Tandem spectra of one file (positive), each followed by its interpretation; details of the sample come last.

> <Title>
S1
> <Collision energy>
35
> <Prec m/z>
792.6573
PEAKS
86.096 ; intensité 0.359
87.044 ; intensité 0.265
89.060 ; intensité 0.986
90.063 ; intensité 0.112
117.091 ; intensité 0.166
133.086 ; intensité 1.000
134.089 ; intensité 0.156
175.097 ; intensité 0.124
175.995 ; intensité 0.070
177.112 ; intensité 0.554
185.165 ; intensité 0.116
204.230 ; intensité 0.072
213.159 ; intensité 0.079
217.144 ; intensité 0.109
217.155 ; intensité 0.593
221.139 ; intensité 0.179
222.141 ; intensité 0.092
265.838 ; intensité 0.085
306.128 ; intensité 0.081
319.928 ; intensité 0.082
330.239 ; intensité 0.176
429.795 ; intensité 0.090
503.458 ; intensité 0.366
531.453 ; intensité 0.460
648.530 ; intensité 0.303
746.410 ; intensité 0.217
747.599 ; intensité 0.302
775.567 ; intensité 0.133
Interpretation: Precursor loses C2H7N to 747.599. Fragments with one fitting formula: 117.091 C6H13O2+, 89.060 C4H9O2+, 87.044 C4H7O2+, 86.096 C5H12N+. The spectrum may be mixed. tR 6.3 min.

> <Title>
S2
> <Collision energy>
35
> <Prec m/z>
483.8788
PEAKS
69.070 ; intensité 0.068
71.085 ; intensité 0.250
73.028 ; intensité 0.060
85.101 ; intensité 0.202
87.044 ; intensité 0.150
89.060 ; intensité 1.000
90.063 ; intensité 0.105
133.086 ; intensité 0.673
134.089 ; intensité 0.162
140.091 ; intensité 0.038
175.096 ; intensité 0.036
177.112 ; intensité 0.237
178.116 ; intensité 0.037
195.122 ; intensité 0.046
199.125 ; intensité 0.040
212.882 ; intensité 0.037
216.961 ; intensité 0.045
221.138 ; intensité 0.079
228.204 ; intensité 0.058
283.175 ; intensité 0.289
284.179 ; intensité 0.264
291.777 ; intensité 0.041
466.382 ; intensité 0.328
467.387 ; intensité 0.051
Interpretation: Fragments with one fitting formula: 89.060 C4H9O2+, 87.044 C4H7O2+, 85.101 C6H13+, 73.028 C3H5O2+, 71.085 C5H11+, 69.070 C5H9+. The spectrum may be mixed. tR 6.3 min.

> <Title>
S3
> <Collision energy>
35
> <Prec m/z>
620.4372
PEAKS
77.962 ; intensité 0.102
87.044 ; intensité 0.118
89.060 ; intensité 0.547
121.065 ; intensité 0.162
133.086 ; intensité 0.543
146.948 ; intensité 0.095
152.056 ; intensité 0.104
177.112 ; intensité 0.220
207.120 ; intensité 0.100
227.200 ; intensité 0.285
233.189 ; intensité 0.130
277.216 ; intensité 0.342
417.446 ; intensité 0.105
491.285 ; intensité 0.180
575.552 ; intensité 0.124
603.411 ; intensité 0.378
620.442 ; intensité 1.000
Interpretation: Precursor loses NH3 to 603.411. Fragments with one fitting formula: 121.065 C8H9O+, 89.060 C4H9O2+, 87.044 C4H7O2+. tR 6.3 min.

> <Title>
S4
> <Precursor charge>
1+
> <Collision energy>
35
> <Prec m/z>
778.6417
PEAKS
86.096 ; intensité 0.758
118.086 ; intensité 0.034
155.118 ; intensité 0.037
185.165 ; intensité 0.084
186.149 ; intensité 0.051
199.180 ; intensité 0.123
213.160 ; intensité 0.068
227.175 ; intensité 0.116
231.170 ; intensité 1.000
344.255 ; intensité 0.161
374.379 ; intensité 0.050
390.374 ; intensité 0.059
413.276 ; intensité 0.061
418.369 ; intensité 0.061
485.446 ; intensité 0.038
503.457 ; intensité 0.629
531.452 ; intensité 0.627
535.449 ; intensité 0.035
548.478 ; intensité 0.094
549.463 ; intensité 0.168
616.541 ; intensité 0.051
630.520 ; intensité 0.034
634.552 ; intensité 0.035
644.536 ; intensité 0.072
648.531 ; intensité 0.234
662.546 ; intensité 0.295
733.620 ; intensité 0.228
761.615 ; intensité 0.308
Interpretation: Best ion formula, uncertain: C44H84N5O6+. tR 6.3 min.
Fragment ions: 761.615 C44H81N4O6+ loss of NH3; 733.620 C43H81N4O5+ loss of CH3NO; 662.546 C39H72N3O5+; 648.531 C38H70N3O5+; 644.536 C39H70N3O4+; 616.541 C38H70N3O3+; 549.463 C33H61N2O4+; 548.478 C33H62N3O3+; 531.452 C33H59N2O3+; 503.457 C32H59N2O2+; 418.369 C27H48NO2+; 413.276 C20H37N4O5+; 390.374 C26H48NO+; 374.379 C26H48N+; 344.255 C17H34N3O4+; 231.170 C11H23N2O3+; 227.175 C12H23N2O2+; 213.160 C11H21N2O2+; 199.180 C11H23N2O+; 186.149 C10H20NO2+; 185.165 C10H21N2O+; 86.096 C5H12N+

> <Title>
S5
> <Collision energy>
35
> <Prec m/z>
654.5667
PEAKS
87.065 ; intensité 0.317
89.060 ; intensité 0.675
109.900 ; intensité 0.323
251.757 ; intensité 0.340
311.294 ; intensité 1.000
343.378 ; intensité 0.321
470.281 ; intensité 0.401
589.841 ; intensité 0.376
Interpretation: Best ion formula, uncertain: C39H76NO6+. tR 6.3 min.

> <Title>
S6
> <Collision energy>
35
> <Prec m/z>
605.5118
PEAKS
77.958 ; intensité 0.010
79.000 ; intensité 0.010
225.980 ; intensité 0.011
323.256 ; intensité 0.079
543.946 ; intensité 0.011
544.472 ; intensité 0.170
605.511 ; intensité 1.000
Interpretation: Ion formula C36H70NaO5+; adduct and structure open. Another ion of the same compound would help confirm this. tR 6.3 min.

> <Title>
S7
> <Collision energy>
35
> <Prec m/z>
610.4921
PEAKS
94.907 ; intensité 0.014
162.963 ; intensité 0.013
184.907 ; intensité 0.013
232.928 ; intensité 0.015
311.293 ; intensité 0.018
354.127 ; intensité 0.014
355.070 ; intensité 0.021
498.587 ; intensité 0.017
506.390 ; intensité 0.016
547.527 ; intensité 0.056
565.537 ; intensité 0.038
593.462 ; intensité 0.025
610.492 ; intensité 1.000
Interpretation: Ion formula C36H65N3NaO3+; adduct and structure open. Another ion of the same compound would help confirm this. tR 6.3 min.

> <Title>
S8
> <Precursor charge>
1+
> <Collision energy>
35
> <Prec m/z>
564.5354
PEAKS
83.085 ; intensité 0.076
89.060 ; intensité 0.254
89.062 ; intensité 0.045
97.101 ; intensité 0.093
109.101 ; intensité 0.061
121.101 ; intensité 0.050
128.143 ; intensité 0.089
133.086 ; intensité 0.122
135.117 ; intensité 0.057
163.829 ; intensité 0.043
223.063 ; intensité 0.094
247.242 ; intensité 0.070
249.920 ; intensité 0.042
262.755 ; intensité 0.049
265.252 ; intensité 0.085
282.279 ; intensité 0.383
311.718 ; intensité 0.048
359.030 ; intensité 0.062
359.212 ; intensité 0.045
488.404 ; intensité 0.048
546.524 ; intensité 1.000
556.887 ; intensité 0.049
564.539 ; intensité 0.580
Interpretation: Precursor loses H2O to 546.524. Fragments with one fitting formula: 135.117 C10H15+, 128.143 C8H18N+, 121.101 C9H13+, 109.101 C8H13+, 97.101 C7H13+, 89.060 C4H9O2+, 83.085 C6H11+. tR 6.3 min.

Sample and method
Organism or sample type: Homo sapiens
Mass spectrometer: Obitrap ID-X Tribrid
Study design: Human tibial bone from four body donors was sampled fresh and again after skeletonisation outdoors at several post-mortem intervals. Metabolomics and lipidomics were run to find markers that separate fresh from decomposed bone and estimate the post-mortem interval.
Run details: method: reversed-phase C18, positive ESI, lipidomics; material: tibial bone; decomposition stage: Skeletonised; time: 834 days post-mortem; clinical group: deceased body donor
Project: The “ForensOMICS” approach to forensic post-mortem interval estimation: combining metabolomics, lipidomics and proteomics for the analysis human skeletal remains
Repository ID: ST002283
